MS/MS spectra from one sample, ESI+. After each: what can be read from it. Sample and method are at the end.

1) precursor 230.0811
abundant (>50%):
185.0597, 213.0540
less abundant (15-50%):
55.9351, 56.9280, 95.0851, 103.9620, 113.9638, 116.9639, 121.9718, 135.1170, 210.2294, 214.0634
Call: Ion formula C13H12NO3+; adduct and structure open. Retention 10.6 min.

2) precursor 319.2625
abundant (>50%):
75.0261, 123.0439 [C7H7O2+]
less abundant (15-50%):
258.1896
low abundance (<15%):
63.9118, 79.9275, 95.1253, 118.0321, 184.1963, 256.2104, 276.2004
Call: Tentative composition C21H35O2+. Estimated probability 0.61. Retention 11.5 min.
Chance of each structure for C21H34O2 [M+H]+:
  tetradecyl benzoate, CCCCCCCCCCCCCCOC(=O)c1ccccc1 (0.36)
  other (0.64)

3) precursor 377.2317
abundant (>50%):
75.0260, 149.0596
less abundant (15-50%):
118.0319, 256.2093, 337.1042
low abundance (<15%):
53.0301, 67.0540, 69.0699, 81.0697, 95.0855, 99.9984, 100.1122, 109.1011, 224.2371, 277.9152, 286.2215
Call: Small ions: 109.1011 C8H13+, 100.1122 C6H14N+, 95.0855 C7H11+, 81.0697 C6H9+, 69.0699 C5H9+, 67.0540 C5H7+. Retention 10.8 min.

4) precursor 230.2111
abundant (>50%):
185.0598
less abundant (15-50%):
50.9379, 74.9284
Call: Tentative composition C13H28NO2+. Retention 11.7 min.

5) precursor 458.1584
abundant (>50%):
125.0233 [C6H5O3+]
less abundant (15-50%):
229.0849 [C14H13O3+], 230.0815 [C13H12NO3+]
low abundance (<15%):
69.0333, 71.9231, 91.0542 [C7H7+], 142.9203, 162.8325, 168.8964, 179.0496 [C13H7O+], 223.7984, 236.9601, 258.2571
Call: Tentative composition C27H24NO6+. Estimated probability 0.53. Retention 10.4 min.
Chance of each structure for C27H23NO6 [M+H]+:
  COc1cc(C(Cc2ccccc2)n2cc(C(=O)O)c(Cc3ccccc3)cc2=O)oc(=O)c1 (in silico) (0.10)
  other (0.90)

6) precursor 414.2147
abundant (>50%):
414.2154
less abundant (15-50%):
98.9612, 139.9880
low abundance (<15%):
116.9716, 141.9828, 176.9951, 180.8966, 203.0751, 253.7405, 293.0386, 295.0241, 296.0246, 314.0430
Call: Tentative composition C21H33KN3O3+. Another ion of the same compound would help confirm this. Retention 10.5 min.

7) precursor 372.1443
abundant (>50%):
115.0388 [C5H7O3+]
less abundant (15-50%):
87.0439 [C4H7O2+], 111.0439 [C6H7O2+], 143.0700 [C7H11O3+], 231.0653 [C13H11O4+], 286.0188, 295.0243
low abundance (<15%):
68.8863, 69.0333 [C4H5O+], 71.0853 [C5H11+], 101.0595 [C5H9O2+], 129.0545 [C6H9O3+], 201.8021, 230.0793, 268.2032, 274.0202, 294.0341, 302.0265
Call: Tentative composition C20H22NO6+. Estimated probability 0.65. Retention 10.6 min.

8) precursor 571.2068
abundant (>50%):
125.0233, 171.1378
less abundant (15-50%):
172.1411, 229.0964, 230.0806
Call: Small ions: 171.1378 C10H19O2+, 125.0233 C6H5O3+. Tentative formulas, best first: C32H31N2O8+ 0.26. Retention 10.3 min.

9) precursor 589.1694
abundant (>50%):
286.0831 [C16H14O5+•]
less abundant (15-50%):
257.0800 [C15H13O4+]
low abundance (<15%):
125.0233 [C6H5O3+], 230.0814, 287.0860, 531.1276 [C29H23O10+ loss of C3H6O], 556.1428
Call: [M+H]+ of C32H28O11; a weak lead is COc1cc(OC)c2c(O)c3c(=O)cc(C)oc3c(-c3c(OC)cc4cc(O)c5c(c4c3OC)OC(C)(O)CC5=O)c2c1 or something close to it. Likely class: Naphthopyrans. Estimated probability 0.51. Retention 10.8 min.
Chance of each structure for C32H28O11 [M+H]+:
  Aurasperone E, COc1cc(OC)c2c(O)c3c(=O)cc(C)oc3c(-c3c(OC)cc4cc5c(c(O)c4c3OC)C(=O)CC(C)(O)O5)c2c1 (0.09)
  Rubasperone F, COc1cc(OC)c2c(O)c3c(=O)cc(C)oc3c(-c3c(OC)cc(OC)c4c(O)c5c(cc34)OC(C)(O)CC5=O)c2c1 (0.04)
  2-hydroxydihydronigerone, COc1cc(OC)c2c(O)c3c(c(-c4c5cc(OC)cc(OC)c5c(O)c5c(=O)cc(C)oc45)c2c1)OC(C)(O)CC3=O (0.04)
  COc1cc(OC)c2c(O)c3c(=O)cc(C)oc3c(-c3c(OC)cc4cc(O)c5c(c4c3OC)OC(C)(O)CC5=O)c2c1 (0.03)
  other (0.80)

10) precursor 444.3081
abundant (>50%):
199.0728 [C6H16O5P+]
less abundant (15-50%):
55.0544 [C4H7+], 57.0702 [C4H9+], 98.9841 [H4O4P+], 101.0959 [C6H13O+], 143.0104 [C2H8O5P+], 299.1626 [C12H28O6P+]
low abundance (<15%):
59.0491 [C3H7O+], 83.0854 [C6H11+], 100.1113, 124.9996 [C2H6O4P+], 132.9337, 157.8013, 225.0885 [C8H18O5P+], 299.7627, 402.2997
Call: Ion C20H47NO7P+, likely [M+NH4]+ of C20H43O7P; structure open. Estimated probability 0.86. Retention 11.0 min.

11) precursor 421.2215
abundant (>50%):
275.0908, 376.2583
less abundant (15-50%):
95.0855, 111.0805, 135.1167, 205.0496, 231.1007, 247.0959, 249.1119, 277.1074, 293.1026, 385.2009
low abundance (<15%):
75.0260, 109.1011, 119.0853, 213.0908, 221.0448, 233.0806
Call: Losses from the precursor: 2 H2O to 385.2009. Small ions: 135.1167 C10H15+, 119.0853 C9H11+, 111.0805 C7H11O+, 109.1011 C8H13+, 95.0855 C7H11+. Retention 10.5 min.

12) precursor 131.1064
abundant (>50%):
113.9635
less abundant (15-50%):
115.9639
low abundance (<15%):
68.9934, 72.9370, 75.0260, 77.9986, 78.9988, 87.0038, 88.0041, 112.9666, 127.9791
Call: Tentative composition C7H15O2+. Another ion of the same compound would help confirm this. Much of the strong signal is not assigned to this ion. Retention 10.7 min.

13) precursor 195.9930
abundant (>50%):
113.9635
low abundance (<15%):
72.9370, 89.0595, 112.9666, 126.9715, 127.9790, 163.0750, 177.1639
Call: Likely inorganic or metal-containing ion. This scan alone may not settle the call. Estimated probability 0.78. Retention 11.2 min.

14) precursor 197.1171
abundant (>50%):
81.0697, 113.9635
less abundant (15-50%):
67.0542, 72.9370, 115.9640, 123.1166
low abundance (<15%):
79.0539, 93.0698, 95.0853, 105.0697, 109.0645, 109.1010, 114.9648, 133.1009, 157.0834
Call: Ion C11H17O3+, likely [M+H]+ of C11H16O3; structure open. Much of the strong signal is not assigned to this ion. Retention 10.4 min.

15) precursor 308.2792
abundant (>50%):
117.0544 [C5H9O3+]
less abundant (15-50%):
55.0544 [C4H7+], 63.0075 [CH3O3+], 73.0647 [C4H9O+], 89.0595
low abundance (<15%):
57.0701, 71.0853, 83.8672, 98.9840, 133.0859, 151.0967 [C6H15O4+], 192.1388, 193.1227
Call: Ion C16H38NO4+, likely [M+NH4]+ of C16H34O4; structure open. This scan alone may not settle the call. Estimated probability 0.77. Retention 11.0 min.
Chance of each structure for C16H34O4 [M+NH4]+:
  2-[2-(2-decoxyethoxy)ethoxy]ethanol, CCCCCCCCCCOCCOCCOCCO (0.13)
  2-[2-[2-(8-methylnonoxy)ethoxy]ethoxy]ethanol, CC(C)CCCCCCCOCCOCCOCCO (0.06)
  2-[2-[2-(2-methylnonoxy)ethoxy]ethoxy]ethanol, CCCCCCCC(C)COCCOCCOCCO (0.03)
  other (0.78)

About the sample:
Organisms in the study include: Aspergillaceae sp., Meruliaceae sp.
Instrument: Q Exactive Plus
Study design: Thirty wood species were naturally inoculated, wetted and held at high humidity to study microbial growth. Ethanol swab extracts of the microbial growth (SE) and methanol/water extracts of unwetted wood shavings (WS) were analysed by LC-MS/MS to relate wood chemistry to microbial growth.
Preparation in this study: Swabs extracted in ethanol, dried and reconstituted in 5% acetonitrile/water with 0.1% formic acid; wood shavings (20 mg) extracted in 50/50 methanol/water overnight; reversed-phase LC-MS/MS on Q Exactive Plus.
Sample metadata: material: surface swab of wetted wood coupon (microbial growth); method: reverse phase LC-MS/MS, Q Exactive Plus; extract: ethanol swab extract
Title: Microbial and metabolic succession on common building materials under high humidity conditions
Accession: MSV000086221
